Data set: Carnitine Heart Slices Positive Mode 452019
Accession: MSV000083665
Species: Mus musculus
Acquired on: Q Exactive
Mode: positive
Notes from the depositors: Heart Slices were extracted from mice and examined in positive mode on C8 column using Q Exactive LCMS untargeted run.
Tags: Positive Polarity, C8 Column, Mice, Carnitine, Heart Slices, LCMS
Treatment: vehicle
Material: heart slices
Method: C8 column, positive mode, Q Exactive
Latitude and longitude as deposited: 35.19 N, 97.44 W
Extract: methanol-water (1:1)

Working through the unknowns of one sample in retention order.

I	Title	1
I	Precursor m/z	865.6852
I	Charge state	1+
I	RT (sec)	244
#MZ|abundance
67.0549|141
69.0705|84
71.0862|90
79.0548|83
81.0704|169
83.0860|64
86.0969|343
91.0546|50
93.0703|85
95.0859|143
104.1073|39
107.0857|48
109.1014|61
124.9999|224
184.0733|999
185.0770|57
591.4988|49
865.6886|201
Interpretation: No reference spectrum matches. Formula: undetermined. Low-mass fragments fit 109.1014 C8H13+, 95.0859 C7H11+, 93.0703 C7H9+, 86.0969 C5H12N+, 83.0860 C6H11+, 81.0704 C6H9+, 79.0548 C6H7+, 71.0862 C5H11+, 69.0705 C5H9+, 67.0549 C5H7+.

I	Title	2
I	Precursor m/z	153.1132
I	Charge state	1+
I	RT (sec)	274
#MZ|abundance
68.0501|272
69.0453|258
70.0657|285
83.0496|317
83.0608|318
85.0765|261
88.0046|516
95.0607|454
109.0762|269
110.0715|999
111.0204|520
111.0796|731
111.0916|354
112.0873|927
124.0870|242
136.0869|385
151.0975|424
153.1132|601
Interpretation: Best ion formula, uncertain: C7H13N4+. Confidence 0.83.
Peak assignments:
- 153.1132 C7H13N4+ precursor
- 136.0869 C7H10N3+ loss of NH3
- 124.0870 C6H10N3+ loss of CH3N
- 112.0873 C5H10N3+ loss of C2H3N
- 111.0916 C6H11N2+ loss of CH2N2
- 110.0715 C5H8N3+ loss of C2H5N
- 109.0762 C6H9N2+ loss of CH4N2
- 95.0607 C5H7N2+ loss of C2H6N2
- 85.0765 C4H9N2+ loss of C3H4N2
- 83.0608 C4H7N2+ loss of C3H6N2
- 70.0657 C4H8N+ loss of C3H5N3
- 69.0453 C3H5N2+ loss of C4H8N2
- 68.0501 C4H6N+ loss of C3H7N3

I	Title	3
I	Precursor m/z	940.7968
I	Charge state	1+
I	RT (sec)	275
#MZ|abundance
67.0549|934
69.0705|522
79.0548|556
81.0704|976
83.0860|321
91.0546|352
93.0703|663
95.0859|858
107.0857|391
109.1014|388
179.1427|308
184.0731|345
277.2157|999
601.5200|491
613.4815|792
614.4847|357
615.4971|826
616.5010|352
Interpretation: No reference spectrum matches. Formula: undetermined. Low-mass fragments fit 109.1014 C8H13+, 107.0857 C8H11+, 95.0859 C7H11+, 93.0703 C7H9+, 91.0546 C7H7+, 83.0860 C6H11+, 81.0704 C6H9+, 79.0548 C6H7+, 69.0705 C5H9+, 67.0549 C5H7+.

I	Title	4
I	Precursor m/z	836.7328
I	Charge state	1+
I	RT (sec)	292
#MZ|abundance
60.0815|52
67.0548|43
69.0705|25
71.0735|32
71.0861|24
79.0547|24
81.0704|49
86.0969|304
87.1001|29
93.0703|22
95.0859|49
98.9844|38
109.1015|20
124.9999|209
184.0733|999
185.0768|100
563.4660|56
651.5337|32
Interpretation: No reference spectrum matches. Formula: undetermined. Low-mass fragments fit 86.0969 C5H12N+, 60.0815 C3H10N+.

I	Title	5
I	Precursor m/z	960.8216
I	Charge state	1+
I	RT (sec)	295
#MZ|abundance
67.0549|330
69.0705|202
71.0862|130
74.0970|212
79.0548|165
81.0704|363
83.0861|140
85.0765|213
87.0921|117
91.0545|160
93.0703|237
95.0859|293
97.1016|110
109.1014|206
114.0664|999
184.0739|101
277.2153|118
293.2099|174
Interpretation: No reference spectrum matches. Formula: undetermined. Low-mass fragments fit 114.0664 C4H8N3O+, 109.1014 C8H13+, 97.1016 C7H13+, 95.0859 C7H11+, 93.0703 C7H9+, 91.0545 C7H7+, 87.0921 C4H11N2+, 85.0765 C4H9N2+, 83.0861 C6H11+, 81.0704 C6H9+, 79.0548 C6H7+, 74.0970 C4H12N+, 71.0862 C5H11+, 69.0705 C5H9+, 67.0549 C5H7+.

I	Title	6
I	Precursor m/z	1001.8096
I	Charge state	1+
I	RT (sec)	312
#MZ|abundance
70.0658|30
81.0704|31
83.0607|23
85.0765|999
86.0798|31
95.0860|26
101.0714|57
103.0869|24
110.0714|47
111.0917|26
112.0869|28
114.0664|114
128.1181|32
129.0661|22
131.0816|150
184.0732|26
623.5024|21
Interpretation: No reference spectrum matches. Formula: undetermined. Low-mass fragments fit 131.0816 C5H11N2O2+, 114.0664 C4H8N3O+, 101.0714 C4H9N2O+, 85.0765 C4H9N2+.

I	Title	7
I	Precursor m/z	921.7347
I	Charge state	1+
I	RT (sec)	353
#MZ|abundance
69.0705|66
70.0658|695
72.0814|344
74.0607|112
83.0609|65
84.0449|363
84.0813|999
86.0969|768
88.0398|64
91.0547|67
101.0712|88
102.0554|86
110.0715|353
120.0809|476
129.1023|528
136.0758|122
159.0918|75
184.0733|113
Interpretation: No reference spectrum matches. Formula: undetermined. Low-mass fragments fit 159.0918 C10H11N2+, 120.0809 C8H10N+, 110.0715 C5H8N3+, 102.0554 C4H8NO2+, 101.0712 C4H9N2O+, 91.0547 C7H7+, 88.0398 C3H6NO2+, 86.0969 C5H12N+, 84.0813 C5H10N+, 84.0449 C4H6NO+, 83.0609 C4H7N2+, 74.0607 C3H8NO+, 72.0814 C4H10N+, 70.0658 C4H8N+, 69.0705 C5H9+.

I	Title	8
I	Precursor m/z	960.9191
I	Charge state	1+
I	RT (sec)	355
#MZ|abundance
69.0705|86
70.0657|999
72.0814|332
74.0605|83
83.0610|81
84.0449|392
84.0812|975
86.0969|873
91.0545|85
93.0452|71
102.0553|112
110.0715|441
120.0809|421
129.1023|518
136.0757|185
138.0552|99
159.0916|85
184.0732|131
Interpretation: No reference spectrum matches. Formula: undetermined. Low-mass fragments fit 159.0916 C10H11N2+, 138.0552 C7H8NO2+, 120.0809 C8H10N+, 110.0715 C5H8N3+, 102.0553 C4H8NO2+, 93.0452 C5H5N2+, 91.0545 C7H7+, 86.0969 C5H12N+, 84.0812 C5H10N+, 84.0449 C4H6NO+, 83.0610 C4H7N2+, 74.0605 C3H8NO+, 72.0814 C4H10N+, 70.0657 C4H8N+, 69.0705 C5H9+.

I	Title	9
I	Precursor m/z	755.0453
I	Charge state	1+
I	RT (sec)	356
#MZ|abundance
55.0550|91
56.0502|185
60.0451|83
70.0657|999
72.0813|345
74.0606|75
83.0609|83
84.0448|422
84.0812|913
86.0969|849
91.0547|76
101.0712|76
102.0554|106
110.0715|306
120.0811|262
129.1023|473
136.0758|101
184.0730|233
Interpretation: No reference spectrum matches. Formula: undetermined. Low-mass fragments fit 120.0811 C8H10N+, 110.0715 C5H8N3+, 102.0554 C4H8NO2+, 101.0712 C4H9N2O+, 91.0547 C7H7+, 86.0969 C5H12N+, 84.0812 C5H10N+, 84.0448 C4H6NO+, 83.0609 C4H7N2+, 74.0606 C3H8NO+, 72.0813 C4H10N+, 70.0657 C4H8N+, 60.0451 C2H6NO+, 56.0502 C3H6N+, 55.0550 C4H7+.

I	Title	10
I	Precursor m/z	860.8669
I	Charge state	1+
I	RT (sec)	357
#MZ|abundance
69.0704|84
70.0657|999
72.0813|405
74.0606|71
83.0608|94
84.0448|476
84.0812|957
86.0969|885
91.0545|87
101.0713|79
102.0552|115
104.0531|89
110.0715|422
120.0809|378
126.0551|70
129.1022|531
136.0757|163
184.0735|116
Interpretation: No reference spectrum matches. Formula: undetermined. Low-mass fragments fit 126.0551 C6H8NO2+, 120.0809 C8H10N+, 110.0715 C5H8N3+, 102.0552 C4H8NO2+, 101.0713 C4H9N2O+, 91.0545 C7H7+, 86.0969 C5H12N+, 84.0812 C5H10N+, 84.0448 C4H6NO+, 83.0608 C4H7N2+, 74.0606 C3H8NO+, 72.0813 C4H10N+, 70.0657 C4H8N+, 69.0704 C5H9+.

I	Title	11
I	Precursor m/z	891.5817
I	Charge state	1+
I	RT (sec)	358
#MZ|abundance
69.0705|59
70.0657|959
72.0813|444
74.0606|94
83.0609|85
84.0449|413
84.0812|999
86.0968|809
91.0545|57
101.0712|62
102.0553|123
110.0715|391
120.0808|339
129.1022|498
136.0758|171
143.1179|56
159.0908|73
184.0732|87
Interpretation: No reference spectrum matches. Formula: undetermined. Low-mass fragments fit 120.0808 C8H10N+, 110.0715 C5H8N3+, 102.0553 C4H8NO2+, 101.0712 C4H9N2O+, 91.0545 C7H7+, 86.0968 C5H12N+, 84.0812 C5H10N+, 84.0449 C4H6NO+, 83.0609 C4H7N2+, 74.0606 C3H8NO+, 72.0813 C4H10N+, 70.0657 C4H8N+, 69.0705 C5H9+.

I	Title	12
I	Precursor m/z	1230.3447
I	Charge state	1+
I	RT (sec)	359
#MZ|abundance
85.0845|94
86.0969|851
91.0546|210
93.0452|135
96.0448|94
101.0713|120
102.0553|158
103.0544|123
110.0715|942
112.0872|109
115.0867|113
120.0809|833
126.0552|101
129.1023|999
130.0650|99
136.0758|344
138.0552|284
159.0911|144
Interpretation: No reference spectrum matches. Formula: undetermined. Low-mass fragments fit 138.0552 C7H8NO2+, 136.0758 C8H10NO+, 130.0650 C9H8N+, 126.0552 C6H8NO2+, 120.0809 C8H10N+, 115.0867 C5H11N2O+, 112.0872 C5H10N3+, 110.0715 C5H8N3+, 103.0544 C8H7+, 102.0553 C4H8NO2+, 101.0713 C4H9N2O+, 96.0448 C5H6NO+, 93.0452 C5H5N2+, 91.0546 C7H7+, 86.0969 C5H12N+.

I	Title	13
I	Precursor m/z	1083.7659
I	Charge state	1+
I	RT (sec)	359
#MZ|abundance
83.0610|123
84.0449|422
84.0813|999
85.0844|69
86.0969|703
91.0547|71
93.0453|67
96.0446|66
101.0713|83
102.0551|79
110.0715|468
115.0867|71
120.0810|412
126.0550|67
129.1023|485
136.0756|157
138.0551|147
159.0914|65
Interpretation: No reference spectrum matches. Formula: undetermined. Low-mass fragments fit 138.0551 C7H8NO2+, 126.0550 C6H8NO2+, 120.0810 C8H10N+, 115.0867 C5H11N2O+, 110.0715 C5H8N3+, 102.0551 C4H8NO2+, 101.0713 C4H9N2O+, 96.0446 C5H6NO+, 93.0453 C5H5N2+, 91.0547 C7H7+, 86.0969 C5H12N+, 84.0813 C5H10N+, 84.0449 C4H6NO+, 83.0610 C4H7N2+.

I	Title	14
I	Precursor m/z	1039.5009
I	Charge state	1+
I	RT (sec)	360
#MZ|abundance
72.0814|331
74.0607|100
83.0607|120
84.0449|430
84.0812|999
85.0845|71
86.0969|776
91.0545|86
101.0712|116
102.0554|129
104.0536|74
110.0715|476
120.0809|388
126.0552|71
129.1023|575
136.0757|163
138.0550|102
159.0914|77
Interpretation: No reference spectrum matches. Formula: undetermined. Low-mass fragments fit 126.0552 C6H8NO2+, 120.0809 C8H10N+, 110.0715 C5H8N3+, 102.0554 C4H8NO2+, 101.0712 C4H9N2O+, 91.0545 C7H7+, 86.0969 C5H12N+, 84.0812 C5H10N+, 84.0449 C4H6NO+, 83.0607 C4H7N2+, 74.0607 C3H8NO+, 72.0814 C4H10N+.

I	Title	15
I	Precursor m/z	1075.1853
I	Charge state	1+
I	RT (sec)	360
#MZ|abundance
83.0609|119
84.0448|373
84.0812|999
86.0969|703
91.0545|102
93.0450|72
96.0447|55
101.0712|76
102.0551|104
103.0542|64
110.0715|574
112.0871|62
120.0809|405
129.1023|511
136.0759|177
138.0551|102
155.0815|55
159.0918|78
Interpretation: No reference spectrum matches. Formula: undetermined. Low-mass fragments fit 159.0918 C10H11N2+, 138.0551 C7H8NO2+, 136.0759 C8H10NO+, 120.0809 C8H10N+, 112.0871 C5H10N3+, 110.0715 C5H8N3+, 103.0542 C8H7+, 102.0551 C4H8NO2+, 101.0712 C4H9N2O+, 96.0447 C5H6NO+, 93.0450 C5H5N2+, 91.0545 C7H7+, 86.0969 C5H12N+, 84.0812 C5H10N+, 84.0448 C4H6NO+, 83.0609 C4H7N2+.

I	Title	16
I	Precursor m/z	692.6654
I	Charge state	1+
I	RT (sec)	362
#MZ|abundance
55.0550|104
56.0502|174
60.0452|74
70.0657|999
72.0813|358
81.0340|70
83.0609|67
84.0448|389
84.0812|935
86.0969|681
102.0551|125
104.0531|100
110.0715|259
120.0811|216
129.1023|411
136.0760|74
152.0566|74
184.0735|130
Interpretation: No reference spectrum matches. Ranked ion formulas (unconfirmed): C43H86N3O3+ (87% of fragment height). If right, neutral C43H85N3O3, [M+H]+. If C43H86N3O3+: main product ions: 136.0760 C8H10NO+, 129.1023 C6H13N2O+, 120.0811 C8H10N+, 110.0715 C5H8N3+, 102.0551 C4H8NO2+, 86.0969 C5H12N+, 84.0812 C5H10N+, 84.0448 C4H6NO+, 83.0609 C4H7N2+, 81.0340 C5H5O+, 72.0813 C4H10N+, 70.0657 C4H8N+, 60.0452 C2H6NO+, 56.0502 C3H6N+, 55.0550 C4H7+.

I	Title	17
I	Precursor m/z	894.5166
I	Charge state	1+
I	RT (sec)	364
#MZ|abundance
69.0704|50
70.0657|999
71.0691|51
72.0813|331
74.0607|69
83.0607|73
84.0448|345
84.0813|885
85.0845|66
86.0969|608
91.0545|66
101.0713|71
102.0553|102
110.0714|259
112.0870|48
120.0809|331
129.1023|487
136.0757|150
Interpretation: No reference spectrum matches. Formula: undetermined. Low-mass fragments fit 120.0809 C8H10N+, 110.0714 C5H8N3+, 102.0553 C4H8NO2+, 101.0713 C4H9N2O+, 91.0545 C7H7+, 86.0969 C5H12N+, 84.0813 C5H10N+, 84.0448 C4H6NO+, 83.0607 C4H7N2+, 74.0607 C3H8NO+, 72.0813 C4H10N+, 70.0657 C4H8N+.

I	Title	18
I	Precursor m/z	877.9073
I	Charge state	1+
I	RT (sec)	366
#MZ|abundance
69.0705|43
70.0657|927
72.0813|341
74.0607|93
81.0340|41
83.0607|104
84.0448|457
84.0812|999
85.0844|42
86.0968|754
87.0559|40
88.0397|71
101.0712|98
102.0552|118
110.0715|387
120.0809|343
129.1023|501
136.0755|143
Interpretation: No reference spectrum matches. Formula: undetermined. Low-mass fragments fit 120.0809 C8H10N+, 110.0715 C5H8N3+, 102.0552 C4H8NO2+, 101.0712 C4H9N2O+, 88.0397 C3H6NO2+, 86.0968 C5H12N+, 84.0812 C5H10N+, 84.0448 C4H6NO+, 83.0607 C4H7N2+, 74.0607 C3H8NO+, 72.0813 C4H10N+, 70.0657 C4H8N+.

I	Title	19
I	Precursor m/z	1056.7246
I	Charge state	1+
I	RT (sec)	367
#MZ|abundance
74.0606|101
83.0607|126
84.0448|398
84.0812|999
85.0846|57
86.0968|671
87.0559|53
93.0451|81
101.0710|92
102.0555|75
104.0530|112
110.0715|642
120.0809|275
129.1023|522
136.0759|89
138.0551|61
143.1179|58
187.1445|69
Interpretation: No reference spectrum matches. Formula: undetermined. Low-mass fragments fit 138.0551 C7H8NO2+, 136.0759 C8H10NO+, 120.0809 C8H10N+, 110.0715 C5H8N3+, 102.0555 C4H8NO2+, 101.0710 C4H9N2O+, 93.0451 C5H5N2+, 87.0559 C3H7N2O+, 86.0968 C5H12N+, 84.0812 C5H10N+, 84.0448 C4H6NO+, 83.0607 C4H7N2+, 74.0606 C3H8NO+.
